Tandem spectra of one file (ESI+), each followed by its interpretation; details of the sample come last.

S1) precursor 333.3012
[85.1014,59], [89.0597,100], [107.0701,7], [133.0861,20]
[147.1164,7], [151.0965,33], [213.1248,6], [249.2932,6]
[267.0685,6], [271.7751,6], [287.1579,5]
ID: [M+H]+ of C19H40O4; a weak lead is 2-[2-(2-tridecoxyethoxy)ethoxy]ethanol, CCCCCCCCCCCCCOCCOCCOCCO or something close to it. Confidence 0.60. Observed at 388 s.
Chance of each structure for C19H40O4 [M+H]+: 2-[2-(2-tridecoxyethoxy)ethoxy]ethanol, CCCCCCCCCCCCCOCCOCCOCCO: 0.60; 2-[2-[2-(11-methyldodecoxy)ethoxy]ethoxy]ethanol, CC(C)CCCCCCCCCCOCCOCCOCCO: 0.04; not listed: 0.36
Annotated peaks: 151.0965 C6H15O4+ loss of C13H26; 147.1164 C11H15+ loss of C8H26O4; 107.0701 C4H11O3+; 85.1014 C6H13+

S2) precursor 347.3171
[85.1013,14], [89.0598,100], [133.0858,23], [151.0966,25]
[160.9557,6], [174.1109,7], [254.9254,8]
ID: [M+H]+ of C20H42O4; probably 2-[2-(2-tetradecoxyethoxy)ethoxy]ethanol, CCCCCCCCCCCCCCOCCOCCOCCO or a near isomer. Likely class: Organooxygen compounds. Confidence 0.71. Observed at 403 s.
Chance of each structure for C20H42O4 [M+H]+: 2-[2-(2-tetradecoxyethoxy)ethoxy]ethanol, CCCCCCCCCCCCCCOCCOCCOCCO: 0.71; not listed: 0.29
Annotated peaks: 151.0966 C6H15O4+ loss of C14H28; 85.1013 C6H13+

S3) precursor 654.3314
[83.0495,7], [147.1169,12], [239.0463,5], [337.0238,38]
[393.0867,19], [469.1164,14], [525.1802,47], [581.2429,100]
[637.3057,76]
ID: Tentatively CC(C)(C)c1ccc(OP2(=O)OCC3(CO2)COP(=O)(Oc2ccc(C(C)(C)C)cc2C(C)(C)C)OC3)c(C(C)(C)C)c1 (C33H50O8P2, [M+NH4]+). Confidence 0.66. Observed at 375 s.
Chance of each structure for C33H50O8P2 [M+NH4]+: CC(C)(C)c1ccc(OP2(=O)OCC3(CO2)COP(=O)(Oc2ccc(C(C)(C)C)cc2C(C)(C)C)OC3)c(C(C)(C)C)c1: 0.66; not listed: 0.34
Annotated peaks: 637.3057 C33H51O8P2+ loss of NH3; 581.2429 C29H43O8P2+ loss of C4H11N; 525.1802 C25H35O8P2+ loss of C8H19N; 469.1164 C21H27O8P2+ loss of C12H27N; 393.0867 C15H23O8P2+; 337.0238 C11H15O8P2+; 239.0463 C11H12O4P+; 147.1169 C11H15+; 83.0495 C5H7O+

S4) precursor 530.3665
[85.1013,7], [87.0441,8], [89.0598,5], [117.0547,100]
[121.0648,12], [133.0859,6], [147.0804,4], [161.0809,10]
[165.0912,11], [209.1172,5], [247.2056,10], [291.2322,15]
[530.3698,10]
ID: [M+NH4]+ of C28H48O8; a weak lead is CCCCCCCCCc1ccc(OCCOCCOCCOCCOCCOCC(=O)OC)cc1 or something close to it. Confidence 0.52. Observed at 375 s.
Chance of each structure for C28H48O8 [M+NH4]+: CCCCCCCCCc1ccc(OCCOCCOCCOCCOCCOCC(=O)OC)cc1: 0.27; CCCCCCC(C)(C)c1ccc(OCCOCCOCCOCCOCCOCC(=O)OC)cc1 (in silico): 0.09; not listed: 0.64
Annotated peaks: 530.3698 C28H52NO8+ (precursor); 291.2322 C19H31O2+; 247.2056 C17H27O+; 209.1172 C12H17O3+; 165.0912 C10H13O2+; 161.0809 C7H13O4+; 147.0804 C10H11O+; 121.0648 C8H9O+; 117.0547 C5H9O3+; 87.0441 C4H7O2+; 85.1013 C6H13+

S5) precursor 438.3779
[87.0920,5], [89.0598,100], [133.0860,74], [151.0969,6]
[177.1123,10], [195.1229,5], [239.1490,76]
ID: Ion C23H52NO6+, likely [M+NH4]+ of C23H48O6; structure open. Confidence 0.89. Observed at 384 s.
Chance of each structure for C23H48O6 [M+NH4]+: 2-[2-[2-[2-(2-tridecoxyethoxy)ethoxy]ethoxy]ethoxy]ethanol, CCCCCCCCCCCCCOCCOCCOCCOCCOCCO: 0.20; CCCCCCCCCCCC(C)OCCOCCOCCOCCOCCO (in silico): 0.11; not listed: 0.69
Annotated peaks: 239.1490 C10H23O6+ loss of C13H29N; 195.1229 C8H19O5+; 151.0969 C6H15O4+

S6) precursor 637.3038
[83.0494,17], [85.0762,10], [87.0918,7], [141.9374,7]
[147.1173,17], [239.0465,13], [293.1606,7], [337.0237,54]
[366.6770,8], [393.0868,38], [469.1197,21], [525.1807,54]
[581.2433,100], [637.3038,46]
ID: Best ion formula, uncertain: C33H51O8P2+. Likely class: Organic phosphoric acids and derivatives. Confidence 0.77. Observed at 375 s.
Annotated peaks: 637.3038 C33H51O8P2+ (precursor); 581.2433 C29H43O8P2+ loss of C4H8; 525.1807 C25H35O8P2+ loss of C8H16; 469.1197 C21H27O8P2+ loss of C12H24; 393.0868 C15H23O8P2+; 337.0237 C11H15O8P2+; 239.0465 C11H12O4P+; 147.1173 C11H15+; 83.0494 C5H7O+

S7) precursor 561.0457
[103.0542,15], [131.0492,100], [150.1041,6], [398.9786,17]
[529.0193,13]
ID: Neutral losses: CH4O to 529.0193. Fragments with one fitting formula: 103.0542 C8H7+. Observed at 387 s.

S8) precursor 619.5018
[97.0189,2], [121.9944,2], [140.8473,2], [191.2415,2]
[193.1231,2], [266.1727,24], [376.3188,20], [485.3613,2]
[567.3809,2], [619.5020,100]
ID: Best ion formula, uncertain: C35H68N2NaO5+. This ion alone may not settle the call. Confidence 0.84. Observed at 396 s.
Annotated peaks: 619.5020 C35H68N2NaO5+ (precursor); 376.3188 C22H43NNaO2+; 266.1727 C13H25NNaO3+; 193.1231 C12H17O2+

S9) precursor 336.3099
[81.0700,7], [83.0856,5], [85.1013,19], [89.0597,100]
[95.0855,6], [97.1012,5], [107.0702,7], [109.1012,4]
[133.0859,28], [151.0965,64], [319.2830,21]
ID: [M+NH4]+ of C18H38O4; probably Triethylene Glycol Monododecyl Ether, CCCCCCCCCCCCOCCOCCOCCO or a near isomer. Confidence 0.72. Observed at 379 s.
Chance of each structure for C18H38O4 [M+NH4]+: Triethylene Glycol Monododecyl Ether, CCCCCCCCCCCCOCCOCCOCCO: 0.72; 2-[2-[2-(10-methylundecoxy)ethoxy]ethoxy]ethanol, CC(C)CCCCCCCCCOCCOCCOCCO: 0.06; 2-[2-[2-(3-methylundecoxy)ethoxy]ethoxy]ethanol, CCCCCCCCC(C)CCOCCOCCOCCO: 0.05; 2-[2-[2-(9-methylundecoxy)ethoxy]ethoxy]ethanol, CCC(C)CCCCCCCCOCCOCCOCCO: 0.04; 2-[2-[2-(5-methylundecoxy)ethoxy]ethoxy]ethanol, CCCCCCC(C)CCCCOCCOCCOCCO: 0.03; not listed: 0.10
Annotated peaks: 319.2830 C18H39O4+ loss of NH3; 151.0965 C6H15O4+ loss of C12H27N; 109.1012 C8H13+; 107.0702 C4H11O3+; 97.1012 C7H13+; 95.0855 C7H11+; 85.1013 C6H13+; 83.0856 C6H11+; 81.0700 C6H9+

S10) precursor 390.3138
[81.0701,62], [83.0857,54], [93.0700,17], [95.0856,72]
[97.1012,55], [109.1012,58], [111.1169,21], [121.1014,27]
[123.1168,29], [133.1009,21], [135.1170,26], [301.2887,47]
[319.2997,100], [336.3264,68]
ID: Fragments with one fitting formula: 135.1170 C10H15+, 133.1009 C10H13+, 123.1168 C9H15+, 121.1014 C9H13+, 111.1169 C8H15+, 109.1012 C8H13+, 97.1012 C7H13+, 95.0856 C7H11+, 93.0700 C7H9+, 83.0857 C6H11+, 81.0701 C6H9+. Observed at 387 s.

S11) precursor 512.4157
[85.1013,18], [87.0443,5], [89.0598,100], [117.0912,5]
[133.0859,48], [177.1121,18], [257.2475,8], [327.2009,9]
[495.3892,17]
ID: [M+NH4]+ of C26H54O8; probably Dodecylheptaglycol, CCCCCCCCCCCCOCCOCCOCCOCCOCCOCCOCCO or a near isomer. Likely class: Organooxygen compounds. Confidence 0.70. Observed at 377 s.
Chance of each structure for C26H54O8 [M+NH4]+: Dodecylheptaglycol, CCCCCCCCCCCCOCCOCCOCCOCCOCCOCCOCCO: 0.70; not listed: 0.30
Annotated peaks: 495.3892 C26H55O8+ loss of NH3; 327.2009 C14H31O8+ loss of C12H27N; 257.2475 C16H33O2+; 177.1121 C8H17O4+; 133.0859 C6H13O3+; 117.0912 C6H13O2+; 89.0598 C4H9O2+; 87.0443 C4H7O2+; 85.1013 C6H13+

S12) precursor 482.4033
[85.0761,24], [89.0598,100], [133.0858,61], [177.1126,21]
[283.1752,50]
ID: Ion C25H56NO7+, likely [M+NH4]+ of C25H52O7; structure open. Likely class: Organooxygen compounds. This scan alone may not settle the call. Confidence 0.80. Observed at 383 s.
Chance of each structure for C25H52O7 [M+NH4]+: CCCCCCCCCCCCCOCCOCCOCCOCCOCCOCCO: 0.22; CCCCCCCCCCCC(C)OCCOCCOCCOCCOCCOCCO (in silico): 0.06; not listed: 0.72
Annotated peaks: 283.1752 C12H27O7+ loss of C13H29N

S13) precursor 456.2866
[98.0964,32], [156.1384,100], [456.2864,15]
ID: Fragments with one fitting formula: 156.1384 C9H18NO+, 98.0964 C6H12N+. Formula candidates: C26H38N3O4+, score 0.35; C24H43NO5P+, score 0.19. Observed at 385 s.

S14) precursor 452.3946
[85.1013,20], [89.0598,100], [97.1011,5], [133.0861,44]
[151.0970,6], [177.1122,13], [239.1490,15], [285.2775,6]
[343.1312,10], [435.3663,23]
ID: [M+NH4]+ of C24H50O6; a weak lead is CCCCCCCCCCCCCCOCCOCCOCCOCCOCCO or something close to it. Likely class: Organooxygen compounds. Confidence 0.54. Observed at 401 s.
Chance of each structure for C24H50O6 [M+NH4]+: CCCCCCCCCCCCCCOCCOCCOCCOCCOCCO: 0.54; not listed: 0.46
Annotated peaks: 435.3663 C24H51O6+ loss of NH3; 239.1490 C10H23O6+; 151.0970 C6H15O4+; 97.1011 C7H13+; 85.1013 C6H13+

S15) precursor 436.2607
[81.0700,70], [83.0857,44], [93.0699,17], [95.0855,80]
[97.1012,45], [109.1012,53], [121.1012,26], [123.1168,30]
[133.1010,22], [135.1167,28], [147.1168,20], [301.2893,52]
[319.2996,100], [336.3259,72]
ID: Fragments with one fitting formula: 147.1168 C11H15+, 135.1167 C10H15+, 133.1010 C10H13+, 123.1168 C9H15+, 121.1012 C9H13+, 109.1012 C8H13+, 97.1012 C7H13+, 95.0855 C7H11+, 93.0699 C7H9+, 83.0857 C6H11+, 81.0700 C6H9+. Observed at 390 s.

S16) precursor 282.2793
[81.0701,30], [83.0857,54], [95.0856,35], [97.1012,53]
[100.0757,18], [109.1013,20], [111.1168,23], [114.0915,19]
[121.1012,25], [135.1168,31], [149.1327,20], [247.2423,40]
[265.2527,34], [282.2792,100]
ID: A weak lead: FA 18:1 amide, C18H35NO, [M+H]+. Confidence 0.52. Observed at 393 s.
Annotated peaks: 282.2792 C18H36NO+ (precursor); 265.2527 C18H33O+ loss of NH3; 247.2423 C18H31+ loss of H2O + NH3; 149.1327 C11H17+ loss of C7H19NO; 135.1168 C10H15+ loss of C8H21NO; 121.1012 C9H13+ loss of C9H23NO; 114.0915 C6H12NO+ loss of C12H24; 111.1168 C8H15+ loss of C10H21NO; 109.1013 C8H13+ loss of C10H23NO; 100.0757 C5H10NO+ loss of C13H26; 97.1012 C7H13+ loss of C11H23NO; 95.0856 C7H11+ loss of C11H25NO; 83.0857 C6H11+ loss of C12H25NO; 81.0701 C6H9+

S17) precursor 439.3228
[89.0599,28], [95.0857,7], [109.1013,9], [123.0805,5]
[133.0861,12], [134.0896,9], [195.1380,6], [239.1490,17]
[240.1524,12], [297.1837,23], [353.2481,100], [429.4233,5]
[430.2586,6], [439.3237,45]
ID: Best ion formula, uncertain: C29H43O3+. Confidence 0.72. Observed at 386 s.
Annotated peaks: 439.3237 C29H43O3+ (precursor); 353.2481 C24H33O2+ loss of C5H10O; 297.1837 C20H25O2+ loss of C9H18O; 195.1380 C12H19O2+; 123.0805 C8H11O+; 109.1013 C8H13+; 95.0857 C7H11+

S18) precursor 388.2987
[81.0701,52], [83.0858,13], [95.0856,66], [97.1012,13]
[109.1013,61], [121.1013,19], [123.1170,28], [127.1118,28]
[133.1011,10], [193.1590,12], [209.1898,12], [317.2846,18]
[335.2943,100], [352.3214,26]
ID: Neutral losses: HCl to 352.3214. Fragments with one fitting formula: 133.1011 C10H13+, 127.1118 C8H15O+, 123.1170 C9H15+, 121.1013 C9H13+, 109.1013 C8H13+, 97.1012 C7H13+, 95.0856 C7H11+, 83.0858 C6H11+, 81.0701 C6H9+. Observed at 380 s.

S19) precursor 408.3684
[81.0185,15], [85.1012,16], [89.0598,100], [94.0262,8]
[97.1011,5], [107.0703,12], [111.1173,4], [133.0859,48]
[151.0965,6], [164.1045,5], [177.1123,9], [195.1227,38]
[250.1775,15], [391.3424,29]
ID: [M+NH4]+ of C22H46O5; a weak lead is 2-[2-[2-(2-tetradecoxyethoxy)ethoxy]ethoxy]ethanol, CCCCCCCCCCCCCCOCCOCCOCCOCCO or something close to it. Confidence 0.66. Observed at 401 s.
Chance of each structure for C22H46O5 [M+NH4]+: 2-[2-[2-(2-tetradecoxyethoxy)ethoxy]ethoxy]ethanol, CCCCCCCCCCCCCCOCCOCCOCCOCCO: 0.66; not listed: 0.34
Annotated peaks: 391.3424 C22H47O5+ loss of NH3; 195.1227 C8H19O5+; 151.0965 C6H15O4+; 111.1173 C8H15+; 107.0703 C4H11O3+; 97.1011 C7H13+; 85.1012 C6H13+; 81.0185 CH5O4+

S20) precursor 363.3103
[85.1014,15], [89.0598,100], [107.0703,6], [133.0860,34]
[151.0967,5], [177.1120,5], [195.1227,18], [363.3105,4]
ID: [M+H]+ of C20H42O5; a weak lead is 3,6,9,12-Tetraoxatetracosan-1-ol, CCCCCCCCCCCCOCCOCCOCCOCCO or something close to it. Likely class: Organooxygen compounds. Confidence 0.58. Observed at 378 s.
Chance of each structure for C20H42O5 [M+H]+: 3,6,9,12-Tetraoxatetracosan-1-ol, CCCCCCCCCCCCOCCOCCOCCOCCO: 0.30; 2-[2-[2-[2-(3-methylundecoxy)ethoxy]ethoxy]ethoxy]ethanol, CCCCCCCCC(C)CCOCCOCCOCCOCCO: 0.03; not listed: 0.67
Annotated peaks: 363.3105 C20H43O5+ (precursor); 195.1227 C8H19O5+ loss of C12H24; 151.0967 C6H15O4+; 107.0703 C4H11O3+; 85.1014 C6H13+

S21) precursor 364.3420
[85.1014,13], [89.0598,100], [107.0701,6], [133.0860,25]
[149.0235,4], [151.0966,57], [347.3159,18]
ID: [M+NH4]+ of C20H42O4; a weak lead is 2-[2-(2-tetradecoxyethoxy)ethoxy]ethanol, CCCCCCCCCCCCCCOCCOCCOCCO or something close to it. Confidence 0.61. Observed at 402 s.
Chance of each structure for C20H42O4 [M+NH4]+: 2-[2-(2-tetradecoxyethoxy)ethoxy]ethanol, CCCCCCCCCCCCCCOCCOCCOCCO: 0.61; not listed: 0.39
Annotated peaks: 347.3159 C20H43O4+ loss of NH3; 151.0966 C6H15O4+; 107.0701 C4H11O3+; 85.1014 C6H13+

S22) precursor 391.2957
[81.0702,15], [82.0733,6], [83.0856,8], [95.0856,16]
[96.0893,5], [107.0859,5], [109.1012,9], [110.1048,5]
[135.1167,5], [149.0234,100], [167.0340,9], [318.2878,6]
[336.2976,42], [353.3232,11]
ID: Fragments with one fitting formula: 109.1012 C8H13+, 95.0856 C7H11+, 83.0856 C6H11+, 81.0702 C6H9+. Observed at 382 s.

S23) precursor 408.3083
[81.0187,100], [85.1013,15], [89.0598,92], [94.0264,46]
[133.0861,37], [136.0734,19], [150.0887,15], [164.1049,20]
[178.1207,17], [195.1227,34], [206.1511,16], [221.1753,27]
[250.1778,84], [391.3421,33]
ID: Best ion formula, uncertain: C22H43NNaO4+. Confidence 0.67. Observed at 402 s.
Annotated peaks: 250.1778 C13H25NNaO2+ loss of C9H18O2; 221.1753 C11H25O4+ loss of C11H18NNa; 206.1511 C11H21NNaO+; 178.1207 C9H17NNaO+; 164.1049 C8H15NNaO+; 150.0887 C7H13NNaO+; 136.0734 C6H11NNaO+; 94.0264 C3H5NNaO+; 85.1013 C6H13+; 81.0187 CH5O4+

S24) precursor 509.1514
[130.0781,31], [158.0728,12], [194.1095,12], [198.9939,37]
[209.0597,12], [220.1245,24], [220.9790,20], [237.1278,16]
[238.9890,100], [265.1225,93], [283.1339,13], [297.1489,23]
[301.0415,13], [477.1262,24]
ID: Reads as calcium adduct ion (CaC15H32N3O12Na+). Confidence 0.51. Observed at 382 s.

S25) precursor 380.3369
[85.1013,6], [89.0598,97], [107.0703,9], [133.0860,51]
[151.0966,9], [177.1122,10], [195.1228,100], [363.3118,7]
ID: [M+NH4]+ of C20H42O5; a weak lead is 3,6,9,12-Tetraoxatetracosan-1-ol, CCCCCCCCCCCCOCCOCCOCCOCCO or something close to it. Confidence 0.69. Observed at 375 s.
Chance of each structure for C20H42O5 [M+NH4]+: 3,6,9,12-Tetraoxatetracosan-1-ol, CCCCCCCCCCCCOCCOCCOCCOCCO: 0.69; 2-[2-[2-(2-dodecan-2-yloxyethoxy)ethoxy]ethoxy]ethanol, CCCCCCCCCCC(C)OCCOCCOCCOCCO: 0.09; 2-[2-[2-(2-dodecan-3-yloxyethoxy)ethoxy]ethoxy]ethanol, CCCCCCCCCC(CC)OCCOCCOCCOCCO: 0.06; not listed: 0.16
Annotated peaks: 363.3118 C20H43O5+ loss of NH3; 195.1228 C8H19O5+ loss of C12H27N; 151.0966 C6H15O4+; 107.0703 C4H11O3+; 85.1013 C6H13+

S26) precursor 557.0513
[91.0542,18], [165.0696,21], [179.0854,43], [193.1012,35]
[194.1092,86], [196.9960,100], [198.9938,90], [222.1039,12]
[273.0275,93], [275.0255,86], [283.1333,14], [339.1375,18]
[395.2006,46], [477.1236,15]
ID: Fragments with one fitting formula: 91.0542 C7H7+. Observed at 391 s.

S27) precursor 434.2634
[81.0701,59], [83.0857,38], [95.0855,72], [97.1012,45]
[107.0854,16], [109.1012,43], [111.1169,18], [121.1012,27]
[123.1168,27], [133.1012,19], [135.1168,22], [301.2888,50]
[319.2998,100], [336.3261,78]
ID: Fragments with one fitting formula: 135.1168 C10H15+, 133.1012 C10H13+, 123.1168 C9H15+, 121.1012 C9H13+, 111.1169 C8H15+, 109.1012 C8H13+, 107.0854 C8H11+, 97.1012 C7H13+, 95.0855 C7H11+, 83.0857 C6H11+, 81.0701 C6H9+. Observed at 390 s.

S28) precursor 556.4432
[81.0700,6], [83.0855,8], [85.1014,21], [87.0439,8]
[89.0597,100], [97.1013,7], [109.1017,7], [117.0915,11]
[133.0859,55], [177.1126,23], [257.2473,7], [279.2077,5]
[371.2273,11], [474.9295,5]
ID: [M+NH4]+ of C28H58O9; a weak lead is Octaethylene glycol monododecyl ether, CCCCCCCCCCCCOCCOCCOCCOCCOCCOCCOCCOCCO or something close to it. Confidence 0.56. Observed at 377 s.
Chance of each structure for C28H58O9 [M+NH4]+: Octaethylene glycol monododecyl ether, CCCCCCCCCCCCOCCOCCOCCOCCOCCOCCOCCOCCO: 0.56; not listed: 0.44
Annotated peaks: 371.2273 C16H35O9+ loss of C12H27N; 257.2473 C16H33O2+; 177.1126 C8H17O4+; 133.0859 C6H13O3+; 117.0915 C6H13O2+; 109.1017 C8H13+; 97.1013 C7H13+; 89.0597 C4H9O2+; 87.0439 C4H7O2+; 85.1014 C6H13+; 83.0855 C6H11+; 81.0700 C6H9+

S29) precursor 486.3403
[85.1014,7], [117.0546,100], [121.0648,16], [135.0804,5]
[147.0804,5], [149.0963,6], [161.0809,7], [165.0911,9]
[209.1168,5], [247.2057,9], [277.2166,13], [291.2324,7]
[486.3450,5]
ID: [M+NH4]+ of C26H44O7; a weak lead is CCCCCCCCCc1ccc(OCCOCCOCCOCCOCC(=O)OC)cc1 or something close to it. Confidence 0.51. Observed at 376 s.
Annotated peaks: 486.3450 C26H48NO7+ (precursor); 291.2324 C19H31O2+ loss of C7H17NO5; 277.2166 C18H29O2+; 247.2057 C17H27O+; 209.1168 C12H17O3+; 165.0911 C10H13O2+; 161.0809 C7H13O4+; 149.0963 C10H13O+; 147.0804 C10H11O+; 135.0804 C9H11O+; 121.0648 C8H9O+; 117.0546 C5H9O3+; 85.1014 C6H13+

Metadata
Source given for the study: environmental samples
Instrument: Q Exactive
Study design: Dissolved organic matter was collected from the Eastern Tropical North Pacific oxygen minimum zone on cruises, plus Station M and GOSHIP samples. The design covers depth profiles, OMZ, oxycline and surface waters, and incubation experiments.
Setting: Station M
Material: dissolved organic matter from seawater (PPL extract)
Extract: solid phase extraction (PPL), methanol
Method: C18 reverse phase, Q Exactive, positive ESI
Title: Lab ETNP 2017 and 2018
Tags: DOM, marine metabolomes
